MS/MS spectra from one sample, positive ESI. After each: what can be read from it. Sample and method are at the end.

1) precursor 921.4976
81.033 (36, C5H5O+), 95.085 (7, C7H11+), 123.044 (10, C7H7O2+), 135.080 (8, C9H11O+), 157.101 (18, C12H13+), 169.101 (7, C13H13+), 171.116 (31, C13H15+), 187.148 (7, C14H19+), 197.131 (18, C15H17+), 203.106 (18, C13H15O2+), 217.122 (9, C14H17O2+), 223.148 (10, C17H19+), 225.128 (9, C16H17O+), 243.137 (11, C16H19O2+), 257.153 (27, C17H21O2+), 265.158 (8, C19H21O+), 273.184 (31, C18H25O2+), 285.147 (16), 295.204 (8, C21H27O+), 299.163 (7, C19H23O3+), 303.158 (49, C18H23O4+), 321.183 (7), 337.214 (24), 339.195 (8, C22H27O3+), 343.189 (18, C21H27O4+), 349.179 (23, C23H25O3+), 355.226 (100, C23H31O3+), 365.212 (10, C24H29O3+), 367.190 (17, C23H27O4+), 383.221 (9, C24H31O4+), 385.200 (18, C23H29O5+), 389.210 (8, C26H29O3+), 407.222 (17, C26H31O4+), 425.231 (39, C26H33O5+), 447.349 (8), 461.253 (11, C26H37O7+)
Best ion formula, uncertain: C52H73O14+. tR 4.6 min.

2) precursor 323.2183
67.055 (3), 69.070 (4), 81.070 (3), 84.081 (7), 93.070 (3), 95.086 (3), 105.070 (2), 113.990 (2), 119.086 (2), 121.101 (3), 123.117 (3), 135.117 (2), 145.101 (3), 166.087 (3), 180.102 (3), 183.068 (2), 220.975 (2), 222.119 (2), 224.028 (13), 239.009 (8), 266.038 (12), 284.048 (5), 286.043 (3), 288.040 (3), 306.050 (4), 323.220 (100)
Low-mass fragments fit 123.117 C9H15+, 121.101 C9H13+, 119.086 C9H11+, 105.070 C8H9+, 95.086 C7H11+, 93.070 C7H9+, 84.081 C5H10N+, 81.070 C6H9+, 69.070 C5H9+, 67.055 C5H7+. tR 4.7 min.

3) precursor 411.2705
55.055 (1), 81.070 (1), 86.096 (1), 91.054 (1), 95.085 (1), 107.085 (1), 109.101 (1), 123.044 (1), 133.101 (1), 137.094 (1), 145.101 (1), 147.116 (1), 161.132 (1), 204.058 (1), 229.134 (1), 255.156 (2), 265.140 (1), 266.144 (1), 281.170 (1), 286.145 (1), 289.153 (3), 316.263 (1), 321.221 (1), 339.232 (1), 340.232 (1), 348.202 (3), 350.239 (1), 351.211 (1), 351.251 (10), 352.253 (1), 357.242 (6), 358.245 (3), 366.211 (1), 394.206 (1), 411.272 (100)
Best ion formula, uncertain: C21H40NaO6+. tR 4.5 min.

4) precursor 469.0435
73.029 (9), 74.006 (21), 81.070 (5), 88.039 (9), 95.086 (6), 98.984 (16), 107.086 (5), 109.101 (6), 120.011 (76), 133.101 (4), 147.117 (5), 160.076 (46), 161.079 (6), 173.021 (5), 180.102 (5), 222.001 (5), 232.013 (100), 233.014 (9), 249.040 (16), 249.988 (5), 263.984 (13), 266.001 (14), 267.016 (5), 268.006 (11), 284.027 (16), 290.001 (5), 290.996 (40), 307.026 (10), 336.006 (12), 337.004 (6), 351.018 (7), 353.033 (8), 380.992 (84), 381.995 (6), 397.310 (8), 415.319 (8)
Low-mass fragments fit 147.117 C11H15+, 109.101 C8H13+, 107.086 C8H11+, 95.086 C7H11+, 88.039 C3H6NO2+, 73.029 C3H5O2+. tR 4.5 min.

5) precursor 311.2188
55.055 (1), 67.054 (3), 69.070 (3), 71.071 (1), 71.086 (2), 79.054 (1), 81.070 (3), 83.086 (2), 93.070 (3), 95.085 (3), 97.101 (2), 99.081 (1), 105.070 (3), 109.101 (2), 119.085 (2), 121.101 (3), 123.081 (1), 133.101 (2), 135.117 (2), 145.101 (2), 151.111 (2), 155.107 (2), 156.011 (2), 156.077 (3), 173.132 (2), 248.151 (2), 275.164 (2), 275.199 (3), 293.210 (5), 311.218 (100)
Precursor loses H2O to 293.210, 2 H2O to 275.199. Candidate ion formulas, none certain: C14H27N6O2+ (score 0.83, explains 96%); C16H32NaO4+ (score 0.16, explains 90%). If right, neutral C14H26N6O2, [M+H]+. If C14H27N6O2+: assigned ions: 293.210 C14H25N6O+, 275.199 C14H23N6+, 248.151 C12H18N5O+, 156.077 C6H10N3O2+, 155.107 C9H15O2+, 151.111 C10H15O+, 135.117 C10H15+, 133.101 C10H13+, 123.081 C8H11O+, 121.101 C9H13+, 119.085 C9H11+, 109.101 C8H13+, 105.070 C8H9+, 99.081 C6H11O+, 97.101 C7H13+, 95.085 C7H11+, 93.070 C7H9+, 83.086 C6H11+, 81.070 C6H9+, 79.054 C6H7+, 71.086 C5H11+, 69.070 C5H9+, 67.054 C5H7+, 55.055 C4H7+. tR 4.7 min.

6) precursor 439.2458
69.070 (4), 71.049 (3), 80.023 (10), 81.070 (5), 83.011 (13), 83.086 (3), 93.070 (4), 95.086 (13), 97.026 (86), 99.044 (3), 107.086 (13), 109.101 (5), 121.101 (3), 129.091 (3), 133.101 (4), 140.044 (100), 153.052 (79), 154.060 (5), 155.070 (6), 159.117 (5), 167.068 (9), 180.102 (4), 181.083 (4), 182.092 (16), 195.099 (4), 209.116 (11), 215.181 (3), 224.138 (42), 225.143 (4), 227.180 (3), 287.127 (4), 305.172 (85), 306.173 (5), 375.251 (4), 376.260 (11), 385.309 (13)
Low-mass fragments fit 155.070 C8H11O3+, 107.086 C8H11+, 95.086 C7H11+. tR 4.8 min.

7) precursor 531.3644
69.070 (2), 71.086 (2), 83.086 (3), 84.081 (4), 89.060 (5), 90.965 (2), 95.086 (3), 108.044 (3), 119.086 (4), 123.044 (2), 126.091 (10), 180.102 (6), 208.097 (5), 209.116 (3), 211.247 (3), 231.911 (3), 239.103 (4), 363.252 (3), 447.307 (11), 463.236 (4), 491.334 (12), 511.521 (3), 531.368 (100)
Low-mass fragments fit 126.091 C7H12NO+, 119.086 C9H11+, 95.086 C7H11+, 89.060 C4H9O2+, 84.081 C5H10N+, 83.086 C6H11+, 71.086 C5H11+, 69.070 C5H9+. tR 4.5 min.

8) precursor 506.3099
62.982 (62), 79.054 (8, C6H7+), 81.070 (10, C6H9+), 84.933 (7), 95.085 (14, C7H11+), 100.076 (10, C5H10NO+), 107.086 (36, C8H11+), 109.065 (8, C7H9O+), 109.101 (28, C8H13+), 119.086 (13, C9H11+), 121.101 (30, C9H13+), 131.086 (7, C10H11+), 137.096 (12, C9H13O+), 145.101 (16, C11H13+), 147.116 (14, C11H15+), 149.096 (8, C10H13O+), 153.127 (9, C10H17O+), 158.839 (7), 159.117 (9, C12H15+), 161.131 (13), 165.089 (7), 171.117 (11, C13H15+), 171.149 (10), 173.132 (8, C13H17+), 180.101 (13, C10H14NO2+), 185.132 (8, C14H17+), 201.162 (7), 243.210 (53, C18H27+), 271.205 (60, C19H27O+), 289.216 (100, C19H29O2+), 290.218 (9), 419.140 (8), 419.855 (7), 492.404 (92), 493.407 (27), 506.317 (38, C28H44NO7+ (precursor))
Best ion formula, uncertain: C28H44NO7+. tR 4.6 min.

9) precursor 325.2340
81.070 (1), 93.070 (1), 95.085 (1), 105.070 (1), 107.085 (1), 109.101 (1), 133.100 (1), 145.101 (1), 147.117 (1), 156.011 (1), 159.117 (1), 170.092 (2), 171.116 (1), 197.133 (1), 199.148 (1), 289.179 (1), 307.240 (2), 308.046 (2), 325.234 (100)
Low-mass fragments fit 170.092 C7H12N3O2+, 109.101 C8H13+, 107.085 C8H11+, 105.070 C8H9+, 95.085 C7H11+, 93.070 C7H9+, 81.070 C6H9+. tR 4.6 min.

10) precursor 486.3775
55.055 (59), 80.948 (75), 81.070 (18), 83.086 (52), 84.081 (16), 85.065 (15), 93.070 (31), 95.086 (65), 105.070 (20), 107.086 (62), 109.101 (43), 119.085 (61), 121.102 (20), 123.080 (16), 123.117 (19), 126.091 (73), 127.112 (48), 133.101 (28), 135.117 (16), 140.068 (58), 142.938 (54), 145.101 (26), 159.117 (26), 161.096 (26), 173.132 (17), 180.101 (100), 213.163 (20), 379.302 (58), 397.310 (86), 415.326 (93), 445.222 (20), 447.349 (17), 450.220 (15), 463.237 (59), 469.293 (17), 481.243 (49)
Low-mass fragments fit 173.132 C13H17+, 159.117 C12H15+, 145.101 C11H13+, 135.117 C10H15+, 133.101 C10H13+, 127.112 C8H15O+, 126.091 C7H12NO+, 123.117 C9H15+, 121.102 C9H13+, 119.085 C9H11+, 109.101 C8H13+, 107.086 C8H11+, 105.070 C8H9+, 95.086 C7H11+, 93.070 C7H9+, 85.065 C5H9O+, 84.081 C5H10N+, 83.086 C6H11+, 81.070 C6H9+, 55.055 C4H7+. tR 4.5 min.

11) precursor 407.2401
81.070 (3, C6H9+), 83.049 (3, C5H7O+), 93.070 (2, C7H9+), 95.086 (2, C7H11+), 101.060 (2, C5H9O2+), 105.070 (3, C8H9+), 107.086 (3, C8H11+), 109.101 (2, C8H13+), 119.086 (2, C9H11+), 121.101 (3, C9H13+), 129.054 (2, C6H9O3+), 133.101 (3, C10H13+), 135.117 (2, C10H15+), 145.101 (3, C11H13+), 155.070 (3, C8H11O3+), 163.148 (2, C12H19+), 169.086 (3, C9H13O3+), 173.132 (2, C13H17+), 199.149 (4, C15H19+), 213.164 (3, C16H21+ loss of C5H15NaO6), 215.180 (5, C16H23+ loss of C5H13NaO6), 279.156 (31, C14H24NaO4+ loss of C7H12O2), 280.158 (2), 281.135 (12, C13H22NaO5+ loss of C8H14O), 299.237 (3), 307.242 (2), 325.252 (5), 343.263 (3), 347.220 (14, C19H32NaO4+ loss of C2H4O2), 353.247 (3), 361.272 (7), 371.258 (25), 372.261 (4), 389.228 (2), 389.269 (6), 407.240 (100, C21H36NaO6+ (precursor))
Ion C21H36NaO6+, likely [M+Na]+ of C21H36O6; structure open. tR 4.7 min.

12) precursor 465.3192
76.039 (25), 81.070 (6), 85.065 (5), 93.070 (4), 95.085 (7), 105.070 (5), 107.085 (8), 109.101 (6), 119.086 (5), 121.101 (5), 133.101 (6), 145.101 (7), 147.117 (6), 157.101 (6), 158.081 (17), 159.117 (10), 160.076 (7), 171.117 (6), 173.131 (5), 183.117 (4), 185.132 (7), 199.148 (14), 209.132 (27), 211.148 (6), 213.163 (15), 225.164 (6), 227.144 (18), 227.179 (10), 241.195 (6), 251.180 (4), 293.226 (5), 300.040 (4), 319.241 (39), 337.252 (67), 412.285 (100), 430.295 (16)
Low-mass fragments fit 171.117 C13H15+, 159.117 C12H15+, 158.081 C7H12NO3+, 157.101 C12H13+, 147.117 C11H15+, 145.101 C11H13+, 133.101 C10H13+, 109.101 C8H13+, 107.085 C8H11+, 105.070 C8H9+, 95.085 C7H11+, 85.065 C5H9O+, 81.070 C6H9+, 76.039 C2H6NO2+. tR 4.5 min.

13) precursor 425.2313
81.034 (61, C5H5O+), 90.977 (13), 93.070 (16, C7H9+), 95.049 (26, C6H7O+), 101.060 (75, C5H9O2+), 107.085 (26, C8H11+), 119.086 (27, C9H11+), 123.044 (15, C7H7O2+), 135.081 (12, C9H11O+), 145.101 (15, C11H13+), 165.092 (26, C10H13O2+), 169.101 (14, C13H13+), 171.116 (25, C13H15+), 177.055 (31, C10H9O3+), 197.133 (31, C15H17+), 213.127 (29, C15H17O+), 223.148 (72, C17H19+), 237.163 (13, C18H21+ loss of C8H12O5), 243.137 (39, C16H19O2+ loss of C10H14O3), 253.141 (35), 257.153 (51, C17H21O2+ loss of C9H12O3), 265.159 (45, C19H21O+ loss of C7H12O4), 283.169 (37, C19H23O2+ loss of C7H10O3), 299.139 (12), 301.155 (37), 303.159 (37, C18H23O4+ loss of C8H10O), 343.190 (59, C21H27O4+ loss of C5H6O), 347.201 (32, C24H27O2+ loss of C2H6O3), 353.247 (27, C24H33O2+ loss of C2O3), 361.215 (23, C25H29O2+ loss of CH2O2 + H2O), 365.212 (68, C24H29O3+ loss of C2H4O2), 365.267 (100), 377.269 (15), 389.211 (25, C26H29O3+ loss of 2 H2O), 407.223 (42, C26H31O4+ loss of H2O), 425.236 (97, C26H33O5+ (precursor))
Best ion formula, uncertain: C26H33O5+. tR 4.6 min.
Possible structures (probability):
  CC(=O)OC1CCC2(C)C(CCC3C4=CC(=O)C(c5ccc(=O)oc5)C4(C)CCC32)C1 as [M+H]+: 7%
  Cinobufagin, CC(=O)OC1C(c2ccc(=O)oc2)C2(C)CCC3C(CCC4CC(O)CCC43C)C23OC13 as [M+H-H2O]+: 6%
  not listed: 87%

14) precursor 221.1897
55.055 (5, C4H7+ loss of C11H18O), 58.066 (29), 69.070 (5, C5H9+ loss of C10H16O), 72.063 (30), 81.070 (21, C6H9+ loss of C9H16O), 83.085 (6, C6H11+ loss of C9H14O), 84.081 (5), 90.977 (100), 91.054 (15, C7H7+ loss of C8H18O), 93.070 (13, C7H9+ loss of C8H16O), 95.086 (35, C7H11+ loss of C8H14O), 105.070 (26, C8H9+ loss of C7H16O), 107.085 (12, C8H11+ loss of C7H14O), 109.065 (69, C7H9O+ loss of C8H16), 109.101 (14, C8H13+ loss of C7H12O), 113.096 (22, C7H13O+ loss of C8H12), 119.049 (36), 119.085 (22, C9H11+ loss of C6H14O), 121.101 (8, C9H13+ loss of C6H12O), 123.081 (4), 126.091 (4), 133.101 (19, C10H13+ loss of C5H12O), 135.044 (6), 137.097 (4, C9H13O+ loss of C6H12), 143.085 (16), 147.117 (19, C11H15+ loss of C4H10O), 159.118 (4, C12H15+ loss of C3H10O), 161.133 (27, C12H17+ loss of C3H8O), 163.038 (12), 175.148 (41, C13H19+ loss of C2H6O), 178.122 (43), 185.133 (32), 203.143 (45), 203.180 (25, C15H23+ loss of H2O), 204.101 (5), 221.188 (8, C15H25O+ (precursor))
Ion formula C15H25O+; adduct and structure open. Class: Prenol lipids. tR 4.8 min.
Possible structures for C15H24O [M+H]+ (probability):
  b-Caryophyllene oxide, C=C1CCC2OC2(C)CCC2C1CC2(C)C: 9%
  C=C1CCC(C(C)C)=CC2C1CCC2(C)O: 6%
  not listed: 85%

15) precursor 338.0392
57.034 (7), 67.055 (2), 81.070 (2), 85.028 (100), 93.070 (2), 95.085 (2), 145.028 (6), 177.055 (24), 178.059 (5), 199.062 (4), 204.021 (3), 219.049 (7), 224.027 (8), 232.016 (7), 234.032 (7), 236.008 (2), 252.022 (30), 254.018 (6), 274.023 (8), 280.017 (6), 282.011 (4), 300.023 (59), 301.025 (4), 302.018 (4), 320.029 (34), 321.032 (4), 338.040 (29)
Precursor loses H2O to 320.029. Low-mass fragments fit 85.028 C4H5O2+, 57.034 C3H5O+. tR 4.5 min.

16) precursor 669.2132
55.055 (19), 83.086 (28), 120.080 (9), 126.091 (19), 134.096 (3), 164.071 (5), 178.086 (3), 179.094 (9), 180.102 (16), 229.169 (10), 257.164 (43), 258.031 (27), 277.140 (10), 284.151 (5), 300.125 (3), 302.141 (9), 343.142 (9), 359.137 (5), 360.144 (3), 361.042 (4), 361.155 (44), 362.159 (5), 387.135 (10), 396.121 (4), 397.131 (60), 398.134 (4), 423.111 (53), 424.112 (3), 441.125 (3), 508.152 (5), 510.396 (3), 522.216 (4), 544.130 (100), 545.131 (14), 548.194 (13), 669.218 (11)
Low-mass fragments fit 126.091 C7H12NO+, 120.080 C8H10N+, 83.086 C6H11+, 55.055 C4H7+. Candidate ion formulas, none certain: C40H34N2O6P+ (score 0.11, explains 100%). tR 4.7 min.

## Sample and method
Sample origin: Homo sapiens
Mass spectrometer: Q Exactive
Sample metadata: method: C18 RP UHPLC positive, Q Exactive; treatment: stored dry (no buffer); material: stool
Project: Neurogerm Core buffer-stored samples.
